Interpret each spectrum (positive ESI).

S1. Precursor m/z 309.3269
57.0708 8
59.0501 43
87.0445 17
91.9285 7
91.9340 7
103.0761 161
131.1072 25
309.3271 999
Low-mass fragments fit 87.0445 C4H7O2+, 59.0501 C3H7O+, 57.0708 C4H9+. Eluted at 282 s.

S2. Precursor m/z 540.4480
59.0614 215
73.0291 81 C3H5O2+
88.1128 79
89.0605 999
103.0397 517 C4H7O3+
107.0498 162 C7H7O+
131.0861 66 C10H11+
133.0865 585
159.0810 250 C11H11O+
160.0844 67
175.0162 60
177.1124 142
315.1285 122
327.2024 617 C14H31O8+
328.2052 58
Tentatively CCCCCCCCCCCCCCOCCOCCOCCOCCOCCOCCOCCO or a related isomer (C28H58O8, [M+NH4]+). Likely class: Organooxygen compounds. Estimated probability 0.56. Eluted at 281 s.
Structure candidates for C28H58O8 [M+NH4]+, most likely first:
- CCCCCCCCCCCCCCOCCOCCOCCOCCOCCOCCOCCO, p=56%
- not listed, p=44%

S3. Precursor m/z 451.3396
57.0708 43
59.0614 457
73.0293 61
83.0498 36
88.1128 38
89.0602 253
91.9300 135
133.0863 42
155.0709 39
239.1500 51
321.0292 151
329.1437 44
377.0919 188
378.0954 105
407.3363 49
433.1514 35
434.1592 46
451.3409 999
Low-mass fragments fit 89.0602 C4H9O2+, 88.1128 C5H14N+, 73.0293 C3H5O2+, 59.0614 C2H7N2+, 57.0708 C4H9+. Eluted at 285 s.

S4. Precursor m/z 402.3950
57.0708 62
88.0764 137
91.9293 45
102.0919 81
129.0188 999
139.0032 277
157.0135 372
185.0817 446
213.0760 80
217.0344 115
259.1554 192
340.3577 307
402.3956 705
Low-mass fragments fit 88.0764 C4H10NO+, 57.0708 C4H9+. Eluted at 288 s.

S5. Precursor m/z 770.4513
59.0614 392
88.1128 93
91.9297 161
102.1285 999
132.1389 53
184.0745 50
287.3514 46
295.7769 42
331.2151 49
Low-mass fragments fit 132.1389 C7H18NO+, 102.1285 C6H16N+, 88.1128 C5H14N+, 59.0614 C2H7N2+. Eluted at 285 s.

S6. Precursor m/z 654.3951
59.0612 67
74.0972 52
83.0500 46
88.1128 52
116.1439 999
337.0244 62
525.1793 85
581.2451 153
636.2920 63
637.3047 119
Low-mass fragments fit 116.1439 C7H18N+, 88.1128 C5H14N+, 74.0972 C4H12N+, 59.0612 C2H7N2+. Eluted at 281 s.

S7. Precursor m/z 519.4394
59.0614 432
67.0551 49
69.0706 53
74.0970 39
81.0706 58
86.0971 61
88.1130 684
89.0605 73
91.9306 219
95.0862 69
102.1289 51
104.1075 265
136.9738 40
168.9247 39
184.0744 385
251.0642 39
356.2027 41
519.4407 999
Low-mass fragments fit 104.1075 C5H14NO+, 102.1289 C6H16N+, 95.0862 C7H11+, 89.0605 C4H9O2+, 88.1130 C5H14N+, 86.0971 C5H12N+, 81.0706 C6H9+, 74.0970 C4H12N+, 69.0706 C5H9+, 67.0551 C5H7+, 59.0614 C2H7N2+. Eluted at 283 s.

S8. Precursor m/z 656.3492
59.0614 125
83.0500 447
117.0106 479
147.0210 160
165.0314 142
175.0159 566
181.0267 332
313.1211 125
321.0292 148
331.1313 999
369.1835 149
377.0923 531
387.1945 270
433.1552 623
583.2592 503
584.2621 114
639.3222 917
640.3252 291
Neutral losses: NH3 to 639.3222. Low-mass fragments fit 59.0614 C2H7N2+. Tentative formulas, best first: C42H46N3O4+ 0.19. Eluted at 287 s.

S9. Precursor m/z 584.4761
57.0707 188 C4H9+
59.0614 315
71.0862 212 C5H11+
73.0294 261 C3H5O2+
85.1018 169 C6H13+
88.1129 489
89.0606 999 C4H9O2+
91.9280 135
91.9340 89
102.1282 127
103.0401 100 C4H7O3+
104.1077 69
133.0863 387 C6H13O3+
177.1122 129 C8H17O4+
184.0739 125
371.2292 145 C16H35O9+
567.4518 234 C30H63O9+
584.4676 163
The ion is C30H66NO9+. Likely class: Organooxygen compounds. A better scan would help confirm this. Estimated probability 0.95. Eluted at 291 s.

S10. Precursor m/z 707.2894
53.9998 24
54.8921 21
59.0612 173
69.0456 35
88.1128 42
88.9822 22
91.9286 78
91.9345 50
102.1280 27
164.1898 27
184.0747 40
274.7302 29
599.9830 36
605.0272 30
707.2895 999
Tentative composition C34H54KO9P2+. Another ion of the same compound would help confirm this. Eluted at 291 s.

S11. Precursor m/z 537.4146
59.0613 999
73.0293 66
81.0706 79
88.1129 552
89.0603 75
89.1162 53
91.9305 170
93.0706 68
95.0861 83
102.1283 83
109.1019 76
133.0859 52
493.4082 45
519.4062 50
Low-mass fragments fit 109.1019 C8H13+, 102.1283 C6H16N+, 95.0861 C7H11+, 93.0706 C7H9+, 89.0603 C4H9O2+, 88.1129 C5H14N+, 81.0706 C6H9+, 73.0293 C3H5O2+, 59.0613 C2H7N2+. Eluted at 285 s.

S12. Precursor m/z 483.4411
57.0709 813 C4H9+
59.0612 307
71.0864 999 C5H11+
81.0709 111 C6H9+
83.0861 121 C6H11+
85.1020 575 C6H13+
89.0605 212
91.9274 208
91.9339 367
95.0862 109 C7H11+
101.0603 407 C5H9O2+
104.1076 628
111.0446 390 C6H7O2+
129.0553 449 C6H9O3+
147.0655 297 C6H11O4+
297.2422 201 C18H33O3+
341.3059 532 C21H41O3+
342.3083 576
Tentative composition C30H59O4+. A better scan would help confirm this. Estimated probability 0.73. Eluted at 292 s.

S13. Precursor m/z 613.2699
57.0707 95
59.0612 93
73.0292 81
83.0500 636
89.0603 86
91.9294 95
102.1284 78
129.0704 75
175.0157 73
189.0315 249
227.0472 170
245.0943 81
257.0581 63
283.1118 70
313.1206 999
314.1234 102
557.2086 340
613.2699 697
Neutral losses: C4H8 to 557.2086. Low-mass fragments fit 129.0704 C10H9+, 102.1284 C6H16N+, 89.0603 C4H9O2+, 73.0292 C3H5O2+, 59.0612 C2H7N2+, 57.0707 C4H9+. Eluted at 290 s.

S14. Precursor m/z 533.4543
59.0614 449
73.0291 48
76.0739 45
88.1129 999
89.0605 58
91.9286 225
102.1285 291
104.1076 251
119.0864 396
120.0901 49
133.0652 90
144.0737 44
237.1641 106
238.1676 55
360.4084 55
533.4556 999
The ion is C32H62NaO4+. Another ion of the same compound would help confirm this. Much of the strong signal is not assigned to this ion. Eluted at 284 s.

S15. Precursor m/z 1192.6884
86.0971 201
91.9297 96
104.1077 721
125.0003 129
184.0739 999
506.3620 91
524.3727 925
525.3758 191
Low-mass fragments fit 104.1077 C5H14NO+, 86.0971 C5H12N+. Eluted at 293 s.

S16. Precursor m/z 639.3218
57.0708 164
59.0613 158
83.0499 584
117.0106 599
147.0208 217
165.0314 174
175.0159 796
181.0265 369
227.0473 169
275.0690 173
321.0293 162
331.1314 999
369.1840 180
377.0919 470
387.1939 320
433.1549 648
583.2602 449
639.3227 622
Neutral losses: C4H8 to 583.2602. Low-mass fragments fit 59.0613 C2H7N2+, 57.0708 C4H9+. Eluted at 286 s.

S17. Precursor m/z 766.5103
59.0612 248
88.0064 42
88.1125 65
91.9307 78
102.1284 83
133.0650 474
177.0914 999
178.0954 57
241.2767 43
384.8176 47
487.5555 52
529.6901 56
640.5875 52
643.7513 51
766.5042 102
Low-mass fragments fit 102.1284 C6H16N+, 88.1125 C5H14N+, 59.0612 C2H7N2+. Eluted at 284 s.

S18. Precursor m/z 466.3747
57.0708 44 C4H9+
59.0500 236 C3H7O+
59.0612 243
71.0863 145 C5H11+
73.0291 136 C3H5O2+
88.1131 46
89.0604 371
91.9297 170
117.0552 999 C5H9O3+
121.1019 40 C9H13+
133.0863 222
267.1439 321 C11H23O7+
315.1279 42
421.3524 51 C23H49O6+
425.2163 52
431.3539 83
447.3529 46
466.3745 148 C24H52NO7+ precursor
Tentatively CCCCCCCCCCCCCOCCOCCOCCOCCOCC(=O)OC or a related isomer (C24H48O7, [M+NH4]+). Estimated probability 0.57. Eluted at 282 s.
Structure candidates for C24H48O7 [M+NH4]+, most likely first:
- CCCCCCCCCCCCCOCCOCCOCCOCCOCC(=O)OC, p=57%
- CCCCCCCCCCCCCOCCOCCOCCOCCOCCC(=O)O, p=18%
- not listed, p=25%

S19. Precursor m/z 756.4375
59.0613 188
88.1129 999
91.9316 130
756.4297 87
Low-mass fragments fit 88.1129 C5H14N+, 59.0613 C2H7N2+. Eluted at 283 s.

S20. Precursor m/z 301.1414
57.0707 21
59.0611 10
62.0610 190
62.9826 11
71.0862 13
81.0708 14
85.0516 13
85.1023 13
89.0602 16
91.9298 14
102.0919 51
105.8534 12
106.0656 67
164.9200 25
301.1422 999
Low-mass fragments fit 106.0656 C7H8N+, 89.0602 C4H9O2+, 85.1023 C6H13+, 81.0708 C6H9+, 71.0862 C5H11+, 62.0610 C2H8NO+, 59.0611 C2H7N2+, 57.0707 C4H9+. Tentative formulas, best first: C14H17N6O2+ 0.16. Eluted at 286 s.

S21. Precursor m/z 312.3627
57.0707 75 C4H9+
60.0816 108 C3H10N+
67.0550 14
69.0706 22 C5H9+
71.0863 77 C5H11+
76.0815 16
81.0706 30
83.0864 19 C6H11+
85.1019 38 C6H13+
91.9284 82
91.9346 43
95.0860 36
97.1018 23 C7H13+
103.0761 18
299.2609 19
312.3630 999 C21H46N+ precursor
Tentatively trimethyl(octadecyl)azanium, CCCCCCCCCCCCCCCCCC[N+](C)(C)C or a related isomer (C21H46N, [M]+). Estimated probability 0.66. Eluted at 292 s.
Structure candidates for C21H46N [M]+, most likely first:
- trimethyl(octadecyl)azanium, CCCCCCCCCCCCCCCCCC[N+](C)(C)C, p=66%
- not listed, p=34%

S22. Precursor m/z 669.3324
57.0708 118 C4H9+
83.0499 773 C5H7O+
147.1172 109 C11H15+
175.0158 98 C6H8O4P+
181.0265 999 C5H10O5P+
189.0317 360 C7H10O4P+
227.0472 232 C10H12O4P+
241.0627 70 C11H14O4P+
245.0945 93 C11H18O4P+
257.0578 66 C11H14O5P+
283.1104 117 C14H20O4P+
313.1206 550 C15H22O5P+
369.1836 535 C19H30O5P+
370.1873 78
557.2079 169 C26H39O9P2+
613.2707 465 C30H47O9P2+
614.2743 109
669.3331 855 C34H55O9P2+ precursor
C34H55O9P2+; most likely C34H54O9P2 as [M+H]+. No structure assigned. Estimated probability 0.85. Eluted at 289 s.
Structure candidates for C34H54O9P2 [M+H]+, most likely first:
- COP(=O)(OCC1(CO)COP(=O)(Oc2ccc(C(C)(C)C)cc2C(C)(C)C)OC1)Oc1ccc(C(C)(C)C)cc1C(C)(C)C (in silico), p=19%
- not listed, p=81%

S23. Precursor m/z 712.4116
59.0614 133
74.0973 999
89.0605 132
Low-mass fragments fit 89.0605 C4H9O2+, 74.0973 C4H12N+, 59.0614 C2H7N2+. Eluted at 289 s.

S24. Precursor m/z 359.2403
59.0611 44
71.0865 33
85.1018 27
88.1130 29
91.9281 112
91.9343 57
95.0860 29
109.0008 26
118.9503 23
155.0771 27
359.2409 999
The ion is C17H36NaO6+. Another ion of the same compound would help confirm this. Eluted at 285 s.

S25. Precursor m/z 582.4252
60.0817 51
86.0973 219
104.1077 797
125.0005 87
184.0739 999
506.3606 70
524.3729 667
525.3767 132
Low-mass fragments fit 104.1077 C5H14NO+, 86.0973 C5H12N+, 60.0817 C3H10N+. Eluted at 293 s.

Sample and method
Organism or sample type: Homo sapiens
Mass spectrometer: Q-Exactive
Preparation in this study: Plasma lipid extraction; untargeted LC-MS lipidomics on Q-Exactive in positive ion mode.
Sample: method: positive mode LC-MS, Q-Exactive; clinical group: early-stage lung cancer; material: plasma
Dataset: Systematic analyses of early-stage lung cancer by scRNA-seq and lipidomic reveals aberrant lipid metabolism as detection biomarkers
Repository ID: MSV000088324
